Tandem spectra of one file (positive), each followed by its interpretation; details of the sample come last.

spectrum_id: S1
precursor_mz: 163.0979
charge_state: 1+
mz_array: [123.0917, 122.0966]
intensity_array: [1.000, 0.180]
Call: Ion C8H11N4+, likely [M+H]+ of C8H10N4; structure open. (p = 0.89). tR 9.6 min.
Assigned peaks: m/z 123.0917 C7H11N2+ (CN2 lost)

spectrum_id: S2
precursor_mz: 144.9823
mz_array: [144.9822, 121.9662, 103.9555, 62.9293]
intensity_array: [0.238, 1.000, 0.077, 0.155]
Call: Reads as inorganic or metal-containing ion. (p = 0.80). tR 9.7 min.

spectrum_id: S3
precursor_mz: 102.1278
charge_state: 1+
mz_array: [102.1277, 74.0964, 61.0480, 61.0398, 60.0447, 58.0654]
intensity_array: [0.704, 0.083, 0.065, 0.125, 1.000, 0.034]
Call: The ion is C6H16N+. Much of the strong signal is not assigned to this ion. tR 8.5 min.

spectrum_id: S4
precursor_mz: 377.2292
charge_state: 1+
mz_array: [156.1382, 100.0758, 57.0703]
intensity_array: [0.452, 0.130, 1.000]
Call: By mass alone: 156.1382 C9H18NO+, 100.0758 C5H10NO+, 57.0703 C4H9+. Tentative formulas, best first: C17H33N2O7+ (73% of fragment height). tR 8.7 min.

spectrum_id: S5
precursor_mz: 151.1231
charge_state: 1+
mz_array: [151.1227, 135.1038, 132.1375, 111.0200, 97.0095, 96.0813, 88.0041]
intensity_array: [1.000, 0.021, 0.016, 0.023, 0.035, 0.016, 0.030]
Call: Tentative composition C9H15N2+. A better scan would help confirm this. tR 8.8 min.

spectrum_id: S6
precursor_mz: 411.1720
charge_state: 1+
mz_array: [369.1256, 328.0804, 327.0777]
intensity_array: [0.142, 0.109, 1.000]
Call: Ion C24H28O4P+, likely [M+H]+ of C24H27O4P; structure open. (p = 1.00). tR 8.5 min.
Ranked candidates for C24H27O4P [M+H]+: Bis(2-isopropylphenyl) phenyl phosphate, CC(C)c1ccccc1OP(=O)(Oc1ccccc1)Oc1ccccc1C(C)C: 18% | something else: 82%
Assigned peaks: m/z 327.0777 C18H16O4P+ (C6H12 lost) | m/z 369.1256 C21H22O4P+ (C3H6 lost)

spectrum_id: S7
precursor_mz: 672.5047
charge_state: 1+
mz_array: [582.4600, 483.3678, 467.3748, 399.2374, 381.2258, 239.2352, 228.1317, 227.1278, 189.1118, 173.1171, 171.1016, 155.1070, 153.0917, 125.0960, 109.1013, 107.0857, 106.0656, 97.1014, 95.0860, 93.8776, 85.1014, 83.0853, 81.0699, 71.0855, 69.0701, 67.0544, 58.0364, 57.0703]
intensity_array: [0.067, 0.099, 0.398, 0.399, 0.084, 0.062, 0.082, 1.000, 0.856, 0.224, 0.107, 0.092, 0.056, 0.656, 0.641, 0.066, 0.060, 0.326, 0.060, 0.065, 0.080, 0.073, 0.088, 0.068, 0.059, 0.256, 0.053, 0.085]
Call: Tentative composition C37H70NO9+. tR 9.7 min.
Assigned peaks: m/z 57.0703 C4H9+ | m/z 67.0544 C5H7+ | m/z 69.0701 C5H9+ | m/z 71.0855 C5H11+ | m/z 81.0699 C6H9+ | m/z 83.0853 C6H11+ | m/z 85.1014 C6H13+ | m/z 95.0860 C7H11+ | m/z 97.1014 C7H13+ | m/z 107.0857 C8H11+ | m/z 109.1013 C8H13+ | m/z 125.0960 C8H13O+ | m/z 153.0917 C9H13O2+ | m/z 155.1070 C9H15O2+ | m/z 171.1016 C9H15O3+ | m/z 173.1171 C9H17O3+ | m/z 189.1118 C9H17O4+ | m/z 227.1278 C12H19O4+ | m/z 399.2374 C21H35O7+ | m/z 483.3678 C28H51O6+ (C9H19NO3 lost)

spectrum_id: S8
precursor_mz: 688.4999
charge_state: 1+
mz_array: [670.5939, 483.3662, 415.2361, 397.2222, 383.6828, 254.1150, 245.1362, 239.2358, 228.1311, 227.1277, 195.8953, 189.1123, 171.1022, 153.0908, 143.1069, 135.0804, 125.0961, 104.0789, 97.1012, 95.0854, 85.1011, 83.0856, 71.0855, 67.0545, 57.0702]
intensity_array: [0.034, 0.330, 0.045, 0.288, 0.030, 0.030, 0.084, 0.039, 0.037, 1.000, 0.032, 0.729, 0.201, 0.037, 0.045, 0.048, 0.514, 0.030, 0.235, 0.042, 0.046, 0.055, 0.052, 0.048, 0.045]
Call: Tentative composition C37H70NO10+. tR 9.2 min.
Assigned peaks: m/z 57.0702 C4H9+ | m/z 67.0545 C5H7+ | m/z 71.0855 C5H11+ | m/z 83.0856 C6H11+ | m/z 85.1011 C6H13+ | m/z 95.0854 C7H11+ | m/z 97.1012 C7H13+ | m/z 125.0961 C8H13O+ | m/z 135.0804 C9H11O+ | m/z 143.1069 C8H15O2+ | m/z 171.1022 C9H15O3+ | m/z 189.1123 C9H17O4+ | m/z 227.1277 C12H19O4+

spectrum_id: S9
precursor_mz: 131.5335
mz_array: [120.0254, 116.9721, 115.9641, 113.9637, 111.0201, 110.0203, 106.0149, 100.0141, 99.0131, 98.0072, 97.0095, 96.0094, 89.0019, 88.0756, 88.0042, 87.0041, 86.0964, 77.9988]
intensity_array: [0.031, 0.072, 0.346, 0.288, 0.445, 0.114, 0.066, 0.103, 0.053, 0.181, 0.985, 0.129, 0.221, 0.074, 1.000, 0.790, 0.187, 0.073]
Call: No confident match or formula. tR 8.4 min.

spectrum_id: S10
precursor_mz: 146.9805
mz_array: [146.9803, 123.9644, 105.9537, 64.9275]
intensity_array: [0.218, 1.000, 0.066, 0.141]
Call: Probably not a sample metabolite as such: magnesium adduct ion, MgC2H4N2O2Cl+. (p = 0.69). tR 8.9 min.

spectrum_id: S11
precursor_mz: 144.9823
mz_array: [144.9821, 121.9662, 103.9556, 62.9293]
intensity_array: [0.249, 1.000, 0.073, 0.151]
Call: Reads as inorganic or metal-containing ion. (p = 0.80). tR 9.2 min.

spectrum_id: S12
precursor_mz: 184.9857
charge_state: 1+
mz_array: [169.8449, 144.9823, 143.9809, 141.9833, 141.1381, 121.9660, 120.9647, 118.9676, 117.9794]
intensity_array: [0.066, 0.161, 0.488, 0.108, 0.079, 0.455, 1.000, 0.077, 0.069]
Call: Reads as inorganic or metal-containing ion. (p = 0.80). tR 9.4 min.

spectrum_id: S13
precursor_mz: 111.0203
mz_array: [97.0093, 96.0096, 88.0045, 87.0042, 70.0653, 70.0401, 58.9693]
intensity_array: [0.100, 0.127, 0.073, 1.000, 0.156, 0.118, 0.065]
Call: No confident match or formula. tR 8.5 min.

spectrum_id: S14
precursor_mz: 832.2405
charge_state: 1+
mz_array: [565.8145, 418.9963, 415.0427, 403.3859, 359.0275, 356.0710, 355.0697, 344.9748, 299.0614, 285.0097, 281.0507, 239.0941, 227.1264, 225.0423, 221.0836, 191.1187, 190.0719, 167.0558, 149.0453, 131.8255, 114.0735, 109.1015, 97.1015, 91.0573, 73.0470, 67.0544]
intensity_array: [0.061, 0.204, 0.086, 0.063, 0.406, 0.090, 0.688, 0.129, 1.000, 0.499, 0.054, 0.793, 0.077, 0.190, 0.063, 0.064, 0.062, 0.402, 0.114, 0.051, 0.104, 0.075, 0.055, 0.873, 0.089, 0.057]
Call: Reads as siloxane background ion. (p = 0.95). tR 9.3 min.

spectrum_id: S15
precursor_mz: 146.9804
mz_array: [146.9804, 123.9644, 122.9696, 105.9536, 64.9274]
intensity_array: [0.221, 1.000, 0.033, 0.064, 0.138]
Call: Probably not a sample metabolite as such: magnesium adduct ion, MgC2H4N2O2Cl+. (p = 0.69). tR 9.3 min.

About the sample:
Study organism: Mammalia
Mass spectrometer: Q Exactive
Study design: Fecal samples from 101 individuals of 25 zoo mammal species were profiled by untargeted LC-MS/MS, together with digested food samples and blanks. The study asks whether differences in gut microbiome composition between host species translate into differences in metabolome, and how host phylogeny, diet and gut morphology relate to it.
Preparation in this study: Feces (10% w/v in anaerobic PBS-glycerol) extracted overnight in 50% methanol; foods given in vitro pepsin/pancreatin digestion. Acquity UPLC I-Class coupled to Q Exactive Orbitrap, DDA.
Method: LC-MS/MS, Q Exactive, DDA
Extract: 50% methanol
Material: in vitro digested food
Dataset: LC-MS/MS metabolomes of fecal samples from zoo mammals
Tags: Feces
